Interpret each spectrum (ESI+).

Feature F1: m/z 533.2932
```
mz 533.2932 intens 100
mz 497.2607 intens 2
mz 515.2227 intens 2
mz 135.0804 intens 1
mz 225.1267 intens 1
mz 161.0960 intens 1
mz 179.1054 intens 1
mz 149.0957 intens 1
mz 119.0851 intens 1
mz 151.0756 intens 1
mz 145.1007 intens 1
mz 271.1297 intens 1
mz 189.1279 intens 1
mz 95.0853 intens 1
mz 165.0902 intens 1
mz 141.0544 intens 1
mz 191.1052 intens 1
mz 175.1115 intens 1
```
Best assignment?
Best ion formula, uncertain: C24H46NaO11+. This scan alone may not settle the call. (p = 0.87). Elutes at 6.4 min.
Annotated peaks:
- 95.0853: C7H11+
- 119.0851: C9H11+
- 135.0804: C9H11O+
- 141.0544: C7H9O3+
- 145.1007: C11H13+
- 149.0957: C10H13O+
- 151.0756: C9H11O2+
- 161.0960: C11H13O+
- 165.0902: C10H13O2+
- 175.1115: C12H15O+
- 179.1054: C11H15O2+
- 191.1052: C12H15O2+
- 225.1267: C16H17O+
- 533.2932: C24H46NaO11+ precursor

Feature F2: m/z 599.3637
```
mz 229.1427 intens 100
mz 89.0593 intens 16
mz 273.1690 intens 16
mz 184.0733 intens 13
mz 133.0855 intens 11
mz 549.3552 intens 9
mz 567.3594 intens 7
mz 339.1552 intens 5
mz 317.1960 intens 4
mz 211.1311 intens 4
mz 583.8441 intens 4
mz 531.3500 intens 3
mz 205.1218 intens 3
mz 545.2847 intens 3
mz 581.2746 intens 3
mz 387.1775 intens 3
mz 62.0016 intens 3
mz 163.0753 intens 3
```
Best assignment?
Ion C28H55O13+, likely [M+H]+ of C28H54O13; structure open. (p = 0.89). Elutes at 6.5 min.
Annotated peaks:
- 89.0593: C4H9O2+
- 229.1427: C12H21O4+
- 273.1690: C14H25O5+
Ranked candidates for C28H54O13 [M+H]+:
- O=C(O)CCCCCCCCC(=O)OCCOCCOCCOCCOCCOCCOCCOCCOCCO (in silico): 0.20
- not listed: 0.80

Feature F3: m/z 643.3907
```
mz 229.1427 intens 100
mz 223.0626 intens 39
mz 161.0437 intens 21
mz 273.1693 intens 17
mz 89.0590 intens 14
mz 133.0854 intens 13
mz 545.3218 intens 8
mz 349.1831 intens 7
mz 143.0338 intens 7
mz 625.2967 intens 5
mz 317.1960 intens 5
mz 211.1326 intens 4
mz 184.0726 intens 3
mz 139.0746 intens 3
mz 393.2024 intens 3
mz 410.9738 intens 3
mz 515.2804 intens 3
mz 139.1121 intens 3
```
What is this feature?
Best ion formula, uncertain: C30H59O14+. (p = 0.58). Elutes at 6.6 min.
Annotated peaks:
- 89.0590: C4H9O2+
- 143.0338: C6H7O4+
- 161.0437: C6H9O5+
- 211.1326: C12H19O3+
- 229.1427: C12H21O4+
- 273.1693: C14H25O5+
- 349.1831: C16H29O8+
Ranked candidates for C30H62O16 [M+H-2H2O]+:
- HO-PEG15-OH, OCCOCCOCCOCCOCCOCCOCCOCCOCCOCCOCCOCCOCCOCCOCCO: 0.30
- not listed: 0.70

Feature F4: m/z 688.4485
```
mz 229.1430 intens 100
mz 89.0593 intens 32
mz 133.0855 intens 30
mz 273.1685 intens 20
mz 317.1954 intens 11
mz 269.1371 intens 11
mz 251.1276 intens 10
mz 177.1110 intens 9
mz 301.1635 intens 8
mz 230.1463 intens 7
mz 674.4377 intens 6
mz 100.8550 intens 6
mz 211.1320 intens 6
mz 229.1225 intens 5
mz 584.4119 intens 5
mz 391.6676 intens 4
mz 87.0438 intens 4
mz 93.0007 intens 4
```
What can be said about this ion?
Best ion formula, uncertain: C32H66NO14+. (p = 0.51). Elutes at 6.6 min.
Annotated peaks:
- 87.0438: C4H7O2+
- 89.0593: C4H9O2+
- 177.1110: C8H17O4+
- 211.1320: C12H19O3+
- 229.1430: C12H21O4+
- 251.1276: C14H19O4+
- 269.1371: C14H21O5+
- 273.1685: C14H25O5+
- 301.1635: C15H25O6+
- 317.1954: C16H29O6+

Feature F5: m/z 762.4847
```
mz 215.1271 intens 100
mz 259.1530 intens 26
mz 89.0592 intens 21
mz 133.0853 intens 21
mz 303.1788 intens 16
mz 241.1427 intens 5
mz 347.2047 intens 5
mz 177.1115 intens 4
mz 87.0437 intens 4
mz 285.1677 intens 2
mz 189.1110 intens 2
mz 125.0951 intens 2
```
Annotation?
Ion C35H72NO16+, likely [M+NH4]+ of C35H68O16; structure open. (p = 0.77). Elutes at 6.2 min.
Annotated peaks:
- 89.0592: C4H9O2+
- 177.1115: C8H17O4+
- 215.1271: C11H19O4+
- 241.1427: C13H21O4+
- 259.1530: C13H23O5+
- 303.1788: C15H27O6+
- 347.2047: C17H31O7+

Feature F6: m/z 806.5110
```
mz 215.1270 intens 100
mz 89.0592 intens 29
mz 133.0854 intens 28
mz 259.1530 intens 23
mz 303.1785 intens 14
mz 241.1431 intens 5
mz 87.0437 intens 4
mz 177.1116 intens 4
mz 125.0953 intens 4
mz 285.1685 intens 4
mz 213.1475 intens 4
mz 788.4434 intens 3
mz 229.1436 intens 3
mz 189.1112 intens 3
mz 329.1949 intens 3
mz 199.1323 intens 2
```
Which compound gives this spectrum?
Best ion formula, uncertain: C37H76NO17+. (p = 0.68). Elutes at 6.3 min.
Annotated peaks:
- 87.0437: C4H7O2+
- 89.0592: C4H9O2+
- 125.0953: C8H13O+
- 177.1116: C8H17O4+
- 215.1270: C11H19O4+
- 241.1431: C13H21O4+
- 259.1530: C13H23O5+
- 303.1785: C15H27O6+

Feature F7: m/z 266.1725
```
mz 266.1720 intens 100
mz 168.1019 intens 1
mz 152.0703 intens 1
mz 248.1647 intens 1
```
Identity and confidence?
Composition C13H25NNaO3+; not identified further. Another ion of the same compound would help confirm this. Elutes at 6.4 min.

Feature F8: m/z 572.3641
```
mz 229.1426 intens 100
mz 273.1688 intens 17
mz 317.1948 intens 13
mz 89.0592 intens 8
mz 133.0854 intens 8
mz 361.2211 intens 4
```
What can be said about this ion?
Tentatively O=C(CCCCCCCCC(=O)OCCOCCOCCOCCO)OCCOCCOCCOCCO (C26H50O12, [M+NH4]+). (p = 0.67). Elutes at 6.4 min.
Annotated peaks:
- 89.0592: C4H9O2+
- 229.1426: C12H21O4+
- 273.1688: C14H25O5+
Ranked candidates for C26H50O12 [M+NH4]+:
- O=C(CCCCCCCCC(=O)OCCOCCOCCOCCO)OCCOCCOCCOCCO: 0.67
- not listed: 0.33

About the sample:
Source given for the study: environmental samples
Instrument: LTQ Orbitrap Elite
Method: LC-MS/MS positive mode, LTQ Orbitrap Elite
Latitude and longitude as deposited: 32.87 N, 117.26 W
Setting: surf zone
Extract: PPL solid-phase extraction
Material: seawater or river water
Project: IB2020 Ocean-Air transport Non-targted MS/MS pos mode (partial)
